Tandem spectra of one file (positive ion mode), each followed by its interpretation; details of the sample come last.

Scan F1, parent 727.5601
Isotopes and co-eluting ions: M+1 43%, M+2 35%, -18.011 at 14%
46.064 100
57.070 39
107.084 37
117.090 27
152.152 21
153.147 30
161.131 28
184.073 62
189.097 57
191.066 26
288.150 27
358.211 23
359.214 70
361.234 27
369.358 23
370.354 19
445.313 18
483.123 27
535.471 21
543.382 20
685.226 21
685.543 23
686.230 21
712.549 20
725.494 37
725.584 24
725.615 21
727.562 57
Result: Fragments with one fitting formula: 57.070 C4H9+, 46.064 C2H8N+. No formula scored well. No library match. It comes off at 1157 s. CE 20.

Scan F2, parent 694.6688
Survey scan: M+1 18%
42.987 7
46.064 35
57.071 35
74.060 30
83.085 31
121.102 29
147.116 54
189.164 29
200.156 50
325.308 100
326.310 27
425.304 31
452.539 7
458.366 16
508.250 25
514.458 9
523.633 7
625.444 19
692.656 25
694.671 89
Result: Formula candidates: C44H88NO4+ 0.72. Under C44H88NO4+: assigned ions: 325.308 C21H41O2+, 189.164 C14H21+, 147.116 C11H15+, 83.085 C6H11+, 74.060 C3H8NO+, 46.064 C2H8N+. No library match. It comes off at 1158 s. CE 20.

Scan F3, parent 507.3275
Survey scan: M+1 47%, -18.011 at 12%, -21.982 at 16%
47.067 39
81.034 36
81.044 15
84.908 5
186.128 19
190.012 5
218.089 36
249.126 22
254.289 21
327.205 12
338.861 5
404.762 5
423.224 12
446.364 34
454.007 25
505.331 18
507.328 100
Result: Fragments with one fitting formula: 81.044 C4H5N2+, 81.034 C5H5O+. No formula scored well. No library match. It comes off at 1158 s. CE 20.

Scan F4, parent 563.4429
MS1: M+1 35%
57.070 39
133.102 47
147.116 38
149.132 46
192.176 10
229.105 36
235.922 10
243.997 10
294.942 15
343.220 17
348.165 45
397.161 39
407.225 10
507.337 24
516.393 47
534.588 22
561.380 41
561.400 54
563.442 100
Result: Fragments with one fitting formula: 149.132 C11H17+, 147.116 C11H15+, 57.070 C4H9+. No formula scored well. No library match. It comes off at 1159 s. CE 20.

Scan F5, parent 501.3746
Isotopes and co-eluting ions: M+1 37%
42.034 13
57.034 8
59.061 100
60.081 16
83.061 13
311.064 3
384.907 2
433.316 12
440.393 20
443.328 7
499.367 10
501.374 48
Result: Fragments with one fitting formula: 60.081 C3H10N+, 59.061 C2H7N2+, 42.034 C2H4N+. No formula scored well. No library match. It comes off at 1163 s. CE 20.

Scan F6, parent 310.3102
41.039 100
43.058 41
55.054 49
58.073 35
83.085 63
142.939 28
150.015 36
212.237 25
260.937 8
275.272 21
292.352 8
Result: Losses from the precursor: H2O + NH3 to 275.272. Fragments with one fitting formula: 83.085 C6H11+, 55.054 C4H7+. No formula scored well. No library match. It comes off at 1164 s. CE 20.

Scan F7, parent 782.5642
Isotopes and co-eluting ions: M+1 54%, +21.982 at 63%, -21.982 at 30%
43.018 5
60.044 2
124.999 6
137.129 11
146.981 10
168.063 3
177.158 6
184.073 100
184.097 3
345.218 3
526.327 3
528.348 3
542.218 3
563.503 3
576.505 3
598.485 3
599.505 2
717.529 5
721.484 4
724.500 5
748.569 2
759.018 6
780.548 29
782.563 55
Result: Best ion formula, uncertain: C44H81NO8P+. Class: Glycerophospholipids. It comes off at 1170 s. CE 20.
Peaks:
- 43.018 C2H3O+
- 124.999 C2H6O4P+
- 184.073 C5H15NO4P+
- 782.563 C44H81NO8P+ precursor

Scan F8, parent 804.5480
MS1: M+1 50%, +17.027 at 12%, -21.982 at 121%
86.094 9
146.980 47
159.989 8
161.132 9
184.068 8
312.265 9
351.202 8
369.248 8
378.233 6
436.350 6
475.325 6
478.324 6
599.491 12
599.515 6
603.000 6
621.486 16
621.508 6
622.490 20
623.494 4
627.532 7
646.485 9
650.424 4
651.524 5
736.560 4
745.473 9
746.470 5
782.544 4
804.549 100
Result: Best ion formula, uncertain: C44H80NNaO8P+. Class: Glycerophospholipids. It comes off at 1171 s. CE 20.
Peaks:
- 146.980 C2H5NaO4P+
- 161.132 C12H17+
- 312.265 C20H35NNa+
- 351.202 C19H29NO5+•
- 478.324 C22H50NNaO6P+
- 621.486 C41H65O4+
- 622.490 C35H70NNaO4P+
- 745.473 C41H71NaO8P+ loss of C3H9N
- 746.470 C40H70NNaO8P+ loss of C4H10
- 804.549 C44H80NNaO8P+ precursor

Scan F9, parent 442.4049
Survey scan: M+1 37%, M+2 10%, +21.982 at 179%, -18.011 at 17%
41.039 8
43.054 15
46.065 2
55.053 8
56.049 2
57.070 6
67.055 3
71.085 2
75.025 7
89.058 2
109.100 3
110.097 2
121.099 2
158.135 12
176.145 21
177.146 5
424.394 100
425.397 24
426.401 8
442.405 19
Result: Losses from the precursor: H2O to 424.394. Fragments with one fitting formula: 57.070 C4H9+, 55.053 C4H7+, 43.054 C3H7+, 41.039 C3H5+. Formula candidates: C27H56NOS+ 0.19. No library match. It comes off at 1174 s. CE 20.

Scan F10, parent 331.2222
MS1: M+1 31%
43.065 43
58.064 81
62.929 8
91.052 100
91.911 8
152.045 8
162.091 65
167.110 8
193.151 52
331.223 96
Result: Fragments with one fitting formula: 58.064 C3H8N+. No formula scored well. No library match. It comes off at 1175 s. CE 20.

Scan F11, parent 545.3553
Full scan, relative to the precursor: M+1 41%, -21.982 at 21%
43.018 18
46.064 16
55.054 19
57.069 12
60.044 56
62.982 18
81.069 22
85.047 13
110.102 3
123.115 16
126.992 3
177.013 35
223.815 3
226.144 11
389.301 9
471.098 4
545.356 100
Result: Fragments with one fitting formula: 81.069 C6H9+, 60.044 C2H6NO+, 57.069 C4H9+, 55.054 C4H7+, 46.064 C2H8N+. No formula scored well. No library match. It comes off at 1175 s. CE 20.

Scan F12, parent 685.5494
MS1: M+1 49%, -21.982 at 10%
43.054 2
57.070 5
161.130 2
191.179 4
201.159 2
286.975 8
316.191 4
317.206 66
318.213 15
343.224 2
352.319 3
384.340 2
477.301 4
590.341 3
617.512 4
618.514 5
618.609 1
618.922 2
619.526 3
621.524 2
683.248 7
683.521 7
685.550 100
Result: Likely formula C45H74O3 ([M+Na]+, ion C45H74NaO3+). Class: Steroids and steroid derivatives. A better scan would help confirm this. It comes off at 1176 s. CE 20.
Peaks:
- 57.070 C4H9+
- 191.179 C14H23+
- 317.206 C18H30NaO3+
- 685.550 C45H74NaO3+ precursor

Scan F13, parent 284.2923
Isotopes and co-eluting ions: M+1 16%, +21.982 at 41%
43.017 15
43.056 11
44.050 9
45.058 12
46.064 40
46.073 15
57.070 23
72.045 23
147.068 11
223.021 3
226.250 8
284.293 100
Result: Ion formula C18H38NO+; adduct and structure open. A better scan would help confirm this. It comes off at 1177 s. CE 20.
Peaks:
- 44.050 C2H6N+
- 46.064 C2H8N+
- 57.070 C4H9+
- 72.045 C3H6NO+
- 284.293 C18H38NO+ precursor

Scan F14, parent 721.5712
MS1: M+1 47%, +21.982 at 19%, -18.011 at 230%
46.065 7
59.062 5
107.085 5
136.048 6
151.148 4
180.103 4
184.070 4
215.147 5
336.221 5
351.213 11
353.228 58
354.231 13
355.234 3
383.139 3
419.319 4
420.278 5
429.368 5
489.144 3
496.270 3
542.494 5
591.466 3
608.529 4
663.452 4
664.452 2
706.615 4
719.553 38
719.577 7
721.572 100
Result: Best ion formula, uncertain: C45H78NaO5+. This ion alone may not settle the call. It comes off at 1177 s. CE 20.
Peaks:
- 107.085 C8H11+
- 151.148 C11H19+
- 351.213 C18H32NaO5+
- 353.228 C18H34NaO5+
- 429.368 C27H50NaO2+
- 721.572 C45H78NaO5+ precursor

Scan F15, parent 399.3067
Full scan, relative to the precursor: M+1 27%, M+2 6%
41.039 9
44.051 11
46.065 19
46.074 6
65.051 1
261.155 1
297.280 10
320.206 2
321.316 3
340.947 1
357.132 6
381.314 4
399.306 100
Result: Fragments with one fitting formula: 46.065 C2H8N+, 41.039 C3H5+. No formula scored well. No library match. It comes off at 1188 s. CE 20.

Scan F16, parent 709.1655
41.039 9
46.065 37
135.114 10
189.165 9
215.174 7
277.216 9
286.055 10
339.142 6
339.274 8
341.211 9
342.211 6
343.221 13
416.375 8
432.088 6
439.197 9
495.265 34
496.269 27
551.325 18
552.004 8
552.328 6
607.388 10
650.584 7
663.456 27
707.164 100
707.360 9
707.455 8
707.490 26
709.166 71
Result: Fragments with one fitting formula: 46.065 C2H8N+, 41.039 C3H5+. No formula scored well. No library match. The spectrum may be mixed. It comes off at 1192 s. CE 20.

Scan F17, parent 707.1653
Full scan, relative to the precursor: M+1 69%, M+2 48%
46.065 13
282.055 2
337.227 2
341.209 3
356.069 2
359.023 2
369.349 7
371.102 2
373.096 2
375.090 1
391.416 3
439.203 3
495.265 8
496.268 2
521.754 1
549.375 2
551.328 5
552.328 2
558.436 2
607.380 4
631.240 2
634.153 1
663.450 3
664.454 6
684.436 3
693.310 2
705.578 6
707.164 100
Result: Fragments with one fitting formula: 46.065 C2H8N+. No formula scored well. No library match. It comes off at 1197 s. CE 20.

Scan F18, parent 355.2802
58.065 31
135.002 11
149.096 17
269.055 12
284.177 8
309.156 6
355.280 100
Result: Fragments with one fitting formula: 149.096 C10H13O+, 58.065 C3H8N+. No formula scored well. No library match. It comes off at 1197 s. CE 20.

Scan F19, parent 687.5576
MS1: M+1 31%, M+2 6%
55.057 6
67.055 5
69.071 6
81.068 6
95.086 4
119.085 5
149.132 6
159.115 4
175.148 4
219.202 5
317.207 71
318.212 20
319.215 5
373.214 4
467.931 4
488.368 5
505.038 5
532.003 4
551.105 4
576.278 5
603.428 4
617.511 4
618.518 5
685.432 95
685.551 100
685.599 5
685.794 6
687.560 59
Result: A weak lead: CE 18:3;O, C45H74O3, [M+Na]+. The selected precursor is its M+2 isotope peak. It comes off at 1209 s. CE 20.

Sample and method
Source: Homo sapiens
Acquired on: Bruker TIMS tof MS
Preparation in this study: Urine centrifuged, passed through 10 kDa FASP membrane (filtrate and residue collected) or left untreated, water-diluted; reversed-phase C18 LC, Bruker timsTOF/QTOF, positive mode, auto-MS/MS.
Run details: extract: FASP residue (concentrate); material: urine; chromatography: Reversed phase; Bruker Intensity Solo 1.8 C18-2 (2.1 × 100 mm 1.8 μm 90 Å)
Data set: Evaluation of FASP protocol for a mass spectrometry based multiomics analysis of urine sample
